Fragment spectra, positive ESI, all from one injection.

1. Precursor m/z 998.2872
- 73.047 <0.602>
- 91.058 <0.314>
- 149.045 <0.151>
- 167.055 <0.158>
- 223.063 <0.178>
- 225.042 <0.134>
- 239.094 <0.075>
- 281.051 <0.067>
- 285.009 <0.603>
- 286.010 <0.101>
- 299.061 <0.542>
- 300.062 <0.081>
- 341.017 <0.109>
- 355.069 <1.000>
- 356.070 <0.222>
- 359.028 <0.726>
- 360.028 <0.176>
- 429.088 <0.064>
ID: Reads as siloxane background ion. RT 522 s.

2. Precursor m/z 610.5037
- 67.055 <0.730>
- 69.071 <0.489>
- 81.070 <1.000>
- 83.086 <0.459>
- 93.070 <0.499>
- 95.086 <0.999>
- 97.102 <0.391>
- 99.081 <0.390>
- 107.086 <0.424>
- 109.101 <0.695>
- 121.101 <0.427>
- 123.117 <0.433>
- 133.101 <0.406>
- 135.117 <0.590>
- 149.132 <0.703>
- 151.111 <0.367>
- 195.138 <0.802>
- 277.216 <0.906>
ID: Ion formula probably C36H68NO6+. This scan alone may not settle the call. RT 524 s.

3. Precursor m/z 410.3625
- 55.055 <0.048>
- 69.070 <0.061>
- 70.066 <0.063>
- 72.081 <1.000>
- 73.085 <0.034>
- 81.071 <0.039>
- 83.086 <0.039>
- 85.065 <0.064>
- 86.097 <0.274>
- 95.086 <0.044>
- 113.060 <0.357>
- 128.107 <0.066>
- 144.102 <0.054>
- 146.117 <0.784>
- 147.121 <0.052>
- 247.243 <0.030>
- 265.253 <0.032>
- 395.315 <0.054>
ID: Peaks explained: 146.117 C7H16NO2+, 113.060 C6H9O2+, 72.081 C4H10N+. Likely formula C25H47NO3 ([M+H]+, ion C25H48NO3+). RT 526 s.

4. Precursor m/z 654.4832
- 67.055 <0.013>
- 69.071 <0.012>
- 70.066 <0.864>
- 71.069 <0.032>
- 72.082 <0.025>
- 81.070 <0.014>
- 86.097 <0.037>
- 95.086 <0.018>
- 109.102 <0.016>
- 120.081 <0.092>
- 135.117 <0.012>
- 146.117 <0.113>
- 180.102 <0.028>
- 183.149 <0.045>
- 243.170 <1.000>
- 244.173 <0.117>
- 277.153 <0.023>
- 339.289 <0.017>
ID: Fragments with one fitting formula: 146.117 C7H16NO2+, 120.081 C8H10N+. RT 526 s.

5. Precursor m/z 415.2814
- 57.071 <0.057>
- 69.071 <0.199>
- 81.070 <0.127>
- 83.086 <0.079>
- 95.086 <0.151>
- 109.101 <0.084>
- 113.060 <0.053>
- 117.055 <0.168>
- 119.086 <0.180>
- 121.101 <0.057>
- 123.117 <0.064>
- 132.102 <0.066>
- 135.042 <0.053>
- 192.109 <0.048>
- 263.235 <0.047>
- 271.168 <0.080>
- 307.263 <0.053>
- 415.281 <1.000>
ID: Ion formula probably C24H40NaO4+. RT 502 s.

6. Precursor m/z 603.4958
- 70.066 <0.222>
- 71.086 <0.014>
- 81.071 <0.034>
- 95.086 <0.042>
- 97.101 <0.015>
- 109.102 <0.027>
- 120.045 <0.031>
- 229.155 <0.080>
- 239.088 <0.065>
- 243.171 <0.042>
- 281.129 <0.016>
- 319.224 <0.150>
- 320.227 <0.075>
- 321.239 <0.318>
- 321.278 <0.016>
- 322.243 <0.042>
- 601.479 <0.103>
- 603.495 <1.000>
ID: Fragments with one fitting formula: 109.102 C8H13+, 95.086 C7H11+. RT 496 s.

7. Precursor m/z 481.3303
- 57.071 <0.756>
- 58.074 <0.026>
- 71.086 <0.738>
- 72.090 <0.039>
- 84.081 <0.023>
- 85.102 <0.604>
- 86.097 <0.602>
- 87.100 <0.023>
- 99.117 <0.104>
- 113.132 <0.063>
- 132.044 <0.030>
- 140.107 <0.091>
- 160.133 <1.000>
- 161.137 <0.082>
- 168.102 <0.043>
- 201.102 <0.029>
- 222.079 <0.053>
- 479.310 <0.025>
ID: Fragments with one fitting formula: 160.133 C8H18NO2+, 86.097 C5H12N+, 85.102 C6H13+. Possible markers: 86.097 (leucine or isoleucine immonium). RT 509 s.

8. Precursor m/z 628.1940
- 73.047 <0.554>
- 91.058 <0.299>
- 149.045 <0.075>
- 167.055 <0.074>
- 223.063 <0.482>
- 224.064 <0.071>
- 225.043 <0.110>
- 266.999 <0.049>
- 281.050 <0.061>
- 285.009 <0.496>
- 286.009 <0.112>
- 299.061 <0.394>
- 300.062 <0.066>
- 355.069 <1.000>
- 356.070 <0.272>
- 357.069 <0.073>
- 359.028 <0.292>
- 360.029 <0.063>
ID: Reads as siloxane background ion. RT 518 s.

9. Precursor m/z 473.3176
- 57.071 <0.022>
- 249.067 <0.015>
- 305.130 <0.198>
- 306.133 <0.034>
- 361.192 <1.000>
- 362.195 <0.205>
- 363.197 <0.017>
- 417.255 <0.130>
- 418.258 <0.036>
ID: Likely formula C29H45O3P ([M+H]+, ion C29H46O3P+). RT 530 s.

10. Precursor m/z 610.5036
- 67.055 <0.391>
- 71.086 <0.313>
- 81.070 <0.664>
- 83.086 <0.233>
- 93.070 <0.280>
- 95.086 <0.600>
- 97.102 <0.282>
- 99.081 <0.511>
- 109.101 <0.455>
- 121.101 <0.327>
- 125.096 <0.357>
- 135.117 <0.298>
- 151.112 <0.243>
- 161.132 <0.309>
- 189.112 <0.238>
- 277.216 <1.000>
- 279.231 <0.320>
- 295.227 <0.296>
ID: Main product ions: 277.216 C18H29O2+, 99.081 C6H11O+, 95.086 C7H11+, 81.070 C6H9+. Likely formula C36H64O6 ([M+NH4]+, ion C36H68NO6+). RT 513 s.

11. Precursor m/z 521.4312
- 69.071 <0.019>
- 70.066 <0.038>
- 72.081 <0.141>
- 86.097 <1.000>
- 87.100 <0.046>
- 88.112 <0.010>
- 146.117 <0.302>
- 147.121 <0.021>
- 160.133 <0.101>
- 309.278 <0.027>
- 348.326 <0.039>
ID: Tentative formulas, best first: C31H57N2O4+ 0.85. Top candidate: [M+H]+ of C31H56N2O4. Assuming C31H57N2O4+: peaks explained: 160.133 C8H18NO2+, 146.117 C7H16NO2+, 86.097 C5H12N+, 72.081 C4H10N+. RT 505 s.

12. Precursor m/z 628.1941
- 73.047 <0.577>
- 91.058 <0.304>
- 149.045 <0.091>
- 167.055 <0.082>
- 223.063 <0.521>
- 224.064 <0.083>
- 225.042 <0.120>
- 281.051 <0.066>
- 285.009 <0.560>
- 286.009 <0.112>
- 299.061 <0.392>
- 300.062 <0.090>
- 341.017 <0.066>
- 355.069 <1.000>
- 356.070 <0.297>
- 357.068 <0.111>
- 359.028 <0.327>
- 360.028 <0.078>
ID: Reads as siloxane background ion. RT 515 s.

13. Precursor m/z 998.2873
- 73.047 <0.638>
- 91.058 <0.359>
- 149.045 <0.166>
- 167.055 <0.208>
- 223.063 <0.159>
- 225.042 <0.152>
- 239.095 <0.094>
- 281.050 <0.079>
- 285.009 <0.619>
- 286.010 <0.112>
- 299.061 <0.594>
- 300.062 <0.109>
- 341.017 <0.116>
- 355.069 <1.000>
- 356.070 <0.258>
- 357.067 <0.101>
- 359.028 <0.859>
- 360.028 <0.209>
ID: Reads as siloxane background ion. RT 526 s.

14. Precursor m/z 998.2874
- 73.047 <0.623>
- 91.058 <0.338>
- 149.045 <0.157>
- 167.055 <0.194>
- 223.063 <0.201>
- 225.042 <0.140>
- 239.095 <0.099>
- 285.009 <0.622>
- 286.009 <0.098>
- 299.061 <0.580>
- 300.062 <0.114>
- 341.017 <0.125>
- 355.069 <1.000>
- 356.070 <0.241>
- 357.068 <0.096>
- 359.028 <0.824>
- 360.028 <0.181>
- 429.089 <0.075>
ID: Reads as siloxane background ion. RT 511 s.

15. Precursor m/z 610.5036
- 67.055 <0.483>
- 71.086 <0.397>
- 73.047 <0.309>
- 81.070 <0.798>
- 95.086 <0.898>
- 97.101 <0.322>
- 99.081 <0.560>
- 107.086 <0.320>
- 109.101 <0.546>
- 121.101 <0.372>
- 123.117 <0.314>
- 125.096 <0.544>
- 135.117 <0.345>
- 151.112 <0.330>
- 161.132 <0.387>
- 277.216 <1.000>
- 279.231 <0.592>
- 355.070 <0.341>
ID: Likely formula C36H64O6 ([M+NH4]+, ion C36H68NO6+). This scan alone may not settle the call. RT 517 s.

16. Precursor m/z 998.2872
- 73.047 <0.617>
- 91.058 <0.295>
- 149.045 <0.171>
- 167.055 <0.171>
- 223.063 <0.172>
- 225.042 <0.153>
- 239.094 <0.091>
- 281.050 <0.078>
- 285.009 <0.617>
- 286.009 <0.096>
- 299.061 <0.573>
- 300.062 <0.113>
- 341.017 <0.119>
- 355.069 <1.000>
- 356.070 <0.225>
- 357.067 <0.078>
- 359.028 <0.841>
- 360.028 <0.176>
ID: Reads as siloxane background ion. RT 515 s.

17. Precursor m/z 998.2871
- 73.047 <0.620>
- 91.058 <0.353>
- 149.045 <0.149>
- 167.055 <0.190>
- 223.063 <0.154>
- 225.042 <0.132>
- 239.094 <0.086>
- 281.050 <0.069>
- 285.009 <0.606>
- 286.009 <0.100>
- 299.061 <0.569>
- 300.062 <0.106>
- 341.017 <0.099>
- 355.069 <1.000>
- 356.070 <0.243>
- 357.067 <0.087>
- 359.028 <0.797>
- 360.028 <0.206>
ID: Reads as siloxane background ion. RT 507 s.

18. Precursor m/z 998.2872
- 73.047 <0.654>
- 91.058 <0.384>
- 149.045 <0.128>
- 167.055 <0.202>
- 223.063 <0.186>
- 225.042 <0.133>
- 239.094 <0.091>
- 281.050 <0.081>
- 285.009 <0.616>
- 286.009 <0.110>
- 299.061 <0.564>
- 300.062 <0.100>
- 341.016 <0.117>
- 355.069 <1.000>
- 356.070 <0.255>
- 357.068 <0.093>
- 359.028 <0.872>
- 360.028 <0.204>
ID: Reads as siloxane background ion. RT 530 s.

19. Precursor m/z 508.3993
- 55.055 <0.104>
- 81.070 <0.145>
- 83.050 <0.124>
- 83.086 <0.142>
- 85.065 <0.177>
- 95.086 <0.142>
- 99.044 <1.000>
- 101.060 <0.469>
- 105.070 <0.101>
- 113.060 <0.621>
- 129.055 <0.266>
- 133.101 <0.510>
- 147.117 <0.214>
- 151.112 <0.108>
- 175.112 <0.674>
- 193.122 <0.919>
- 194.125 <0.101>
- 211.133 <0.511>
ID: Fragment formulas: 193.122 C12H17O2+, 175.112 C12H15O+, 99.044 C5H7O2+. Ion formula probably C30H54NO5+. RT 517 s.

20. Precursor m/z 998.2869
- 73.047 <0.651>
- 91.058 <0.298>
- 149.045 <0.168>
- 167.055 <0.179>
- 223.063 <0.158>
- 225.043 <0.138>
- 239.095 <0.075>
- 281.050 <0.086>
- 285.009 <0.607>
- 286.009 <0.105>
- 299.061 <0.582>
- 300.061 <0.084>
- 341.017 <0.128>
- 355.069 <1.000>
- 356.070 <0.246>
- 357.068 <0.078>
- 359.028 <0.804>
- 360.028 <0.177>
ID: Reads as siloxane background ion. RT 519 s.

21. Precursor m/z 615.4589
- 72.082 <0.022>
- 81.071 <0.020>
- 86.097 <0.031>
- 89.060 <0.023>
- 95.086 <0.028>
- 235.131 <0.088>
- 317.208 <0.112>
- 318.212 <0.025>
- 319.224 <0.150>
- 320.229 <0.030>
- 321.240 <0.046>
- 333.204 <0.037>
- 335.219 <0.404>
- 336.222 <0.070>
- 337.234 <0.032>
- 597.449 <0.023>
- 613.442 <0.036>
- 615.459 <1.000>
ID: Peaks explained: 597.449 C36H62NaO5+, 333.204 C18H30NaO4+, 321.240 C18H34NaO3+, 235.131 C12H20NaO3+, 95.086 C7H11+, 81.071 C6H9+. Likely formula C36H64O6 ([M+Na]+, ion C36H64NaO6+). RT 524 s.

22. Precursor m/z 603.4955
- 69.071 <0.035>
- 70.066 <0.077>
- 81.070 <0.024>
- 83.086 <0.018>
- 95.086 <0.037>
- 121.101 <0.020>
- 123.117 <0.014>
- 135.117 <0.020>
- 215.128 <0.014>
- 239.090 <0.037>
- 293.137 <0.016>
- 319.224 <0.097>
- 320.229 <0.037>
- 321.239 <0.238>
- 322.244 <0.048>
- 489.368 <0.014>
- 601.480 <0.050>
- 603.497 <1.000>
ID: Fragments with one fitting formula: 123.117 C9H15+, 95.086 C7H11+, 81.070 C6H9+. RT 500 s.

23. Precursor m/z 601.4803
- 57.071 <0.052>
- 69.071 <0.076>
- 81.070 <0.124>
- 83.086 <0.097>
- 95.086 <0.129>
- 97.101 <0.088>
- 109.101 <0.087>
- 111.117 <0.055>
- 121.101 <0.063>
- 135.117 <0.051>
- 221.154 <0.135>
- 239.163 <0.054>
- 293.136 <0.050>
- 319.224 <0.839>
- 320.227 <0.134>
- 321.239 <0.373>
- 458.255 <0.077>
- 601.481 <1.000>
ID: Ion formula probably C36H66NaO5+. This ion alone may not settle the call. RT 496 s.

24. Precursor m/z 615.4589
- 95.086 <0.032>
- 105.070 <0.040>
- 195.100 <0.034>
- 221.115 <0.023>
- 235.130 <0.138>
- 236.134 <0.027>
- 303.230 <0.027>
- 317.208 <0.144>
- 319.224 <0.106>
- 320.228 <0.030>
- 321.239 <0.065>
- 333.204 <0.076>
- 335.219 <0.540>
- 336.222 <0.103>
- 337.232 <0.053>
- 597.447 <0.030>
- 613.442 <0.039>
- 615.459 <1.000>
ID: Peaks explained: 319.224 C18H32NaO3+, 317.208 C18H30NaO3+, 235.130 C12H20NaO3+. Likely formula C36H64O6 ([M+Na]+, ion C36H64NaO6+). RT 528 s.

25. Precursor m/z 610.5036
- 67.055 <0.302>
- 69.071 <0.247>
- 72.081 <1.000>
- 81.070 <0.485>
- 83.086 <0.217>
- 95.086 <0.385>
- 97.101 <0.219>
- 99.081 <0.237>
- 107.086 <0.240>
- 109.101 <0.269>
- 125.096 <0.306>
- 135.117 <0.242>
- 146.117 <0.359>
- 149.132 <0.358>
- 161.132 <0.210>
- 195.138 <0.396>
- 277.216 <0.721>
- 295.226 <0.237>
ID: Fragment formulas: 195.138 C12H19O2+, 149.132 C11H17+, 125.096 C8H13O+, 95.086 C7H11+, 81.070 C6H9+, 67.055 C5H7+. Ion formula probably C36H68NO6+. RT 520 s.

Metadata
Organisms in the study include: Alternaria sp. CIGOM4, Penicillium echinulatum CONTIG4, Biatriospora sp. CIGOM2, Penicillium sp. CIGOM10
Mass spectrometer: Q Exactive Plus
Extract: methanol-chloroform 1:1, defatted with hexane
Material: fungal solid rice culture extract
Project: SELECTED DEEP SEA SEDIMENT FUNGI CIGOM 20211012
Accession: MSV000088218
